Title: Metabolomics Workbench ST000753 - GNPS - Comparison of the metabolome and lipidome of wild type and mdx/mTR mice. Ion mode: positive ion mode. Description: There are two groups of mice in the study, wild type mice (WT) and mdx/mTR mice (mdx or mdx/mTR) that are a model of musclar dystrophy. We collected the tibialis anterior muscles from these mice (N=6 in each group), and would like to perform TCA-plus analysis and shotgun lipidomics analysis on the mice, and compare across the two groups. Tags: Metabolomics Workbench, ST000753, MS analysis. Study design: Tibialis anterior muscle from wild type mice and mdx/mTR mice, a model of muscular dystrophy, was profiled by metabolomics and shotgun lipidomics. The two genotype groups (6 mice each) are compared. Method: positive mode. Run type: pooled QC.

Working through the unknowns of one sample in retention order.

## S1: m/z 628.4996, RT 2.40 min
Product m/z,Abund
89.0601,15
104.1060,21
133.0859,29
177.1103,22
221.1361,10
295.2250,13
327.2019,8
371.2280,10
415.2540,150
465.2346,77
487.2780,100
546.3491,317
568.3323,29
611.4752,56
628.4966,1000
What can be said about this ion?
Tentative composition C32H70NO10+.

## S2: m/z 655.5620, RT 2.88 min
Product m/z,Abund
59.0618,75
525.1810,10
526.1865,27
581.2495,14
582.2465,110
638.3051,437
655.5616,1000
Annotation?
Tentative composition C38H75N2O6+. Another ion of the same compound would help confirm this.

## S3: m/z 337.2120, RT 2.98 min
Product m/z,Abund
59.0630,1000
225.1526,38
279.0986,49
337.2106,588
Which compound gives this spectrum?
Tentative composition C18H29N2O4+. Much of the strong signal is not assigned to this ion.

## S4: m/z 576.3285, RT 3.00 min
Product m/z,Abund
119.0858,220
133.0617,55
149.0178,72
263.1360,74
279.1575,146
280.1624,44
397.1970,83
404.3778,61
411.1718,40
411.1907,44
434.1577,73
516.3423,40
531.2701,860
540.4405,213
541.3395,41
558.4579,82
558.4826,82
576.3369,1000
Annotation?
Mass differences fit C2H7N to 531.2701. Small ions: 119.0858 C9H11+.

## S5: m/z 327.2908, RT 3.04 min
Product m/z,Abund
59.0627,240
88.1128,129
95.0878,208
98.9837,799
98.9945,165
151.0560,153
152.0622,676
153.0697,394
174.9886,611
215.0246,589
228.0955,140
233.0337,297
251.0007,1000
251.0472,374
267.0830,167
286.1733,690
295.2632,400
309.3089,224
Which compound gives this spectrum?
Mass differences fit CH4O to 295.2632. Small ions: 88.1128 C5H14N+.

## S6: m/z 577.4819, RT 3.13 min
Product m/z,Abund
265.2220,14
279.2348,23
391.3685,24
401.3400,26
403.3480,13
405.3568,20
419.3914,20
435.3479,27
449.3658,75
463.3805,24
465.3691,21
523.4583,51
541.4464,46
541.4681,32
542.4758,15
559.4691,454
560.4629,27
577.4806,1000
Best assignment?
Tentative composition C36H65O5+.
Peaks:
577.4806 C36H65O5+ precursor
559.4691 C36H63O4+ loss of H2O
463.3805 C29H51O4+ loss of C7H14O
435.3479 C27H47O4+ loss of C9H18O
405.3568 C23H49O5+ loss of C13H16
401.3400 C27H45O2+ loss of C9H20O3

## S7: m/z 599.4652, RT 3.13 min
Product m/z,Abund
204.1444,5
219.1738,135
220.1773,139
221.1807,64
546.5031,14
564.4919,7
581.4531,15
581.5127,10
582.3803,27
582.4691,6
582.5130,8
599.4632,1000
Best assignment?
Tentative composition C36H64NaO5+. Another ion of the same compound would help confirm this.

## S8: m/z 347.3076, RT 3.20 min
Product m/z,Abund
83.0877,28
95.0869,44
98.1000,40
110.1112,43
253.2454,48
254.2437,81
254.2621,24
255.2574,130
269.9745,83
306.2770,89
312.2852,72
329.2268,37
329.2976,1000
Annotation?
Ion C20H44O2P+, likely [M+H]+ of C20H43O2P; structure open.
Ranked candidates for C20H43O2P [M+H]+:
didecylphosphinic acid, CCCCCCCCCCP(=O)(O)CCCCCCCCCC: 48%
8-dihexylphosphoryloctan-1-ol, CCCCCCP(=O)(CCCCCC)CCCCCCCCO: 9%
not listed: 43%
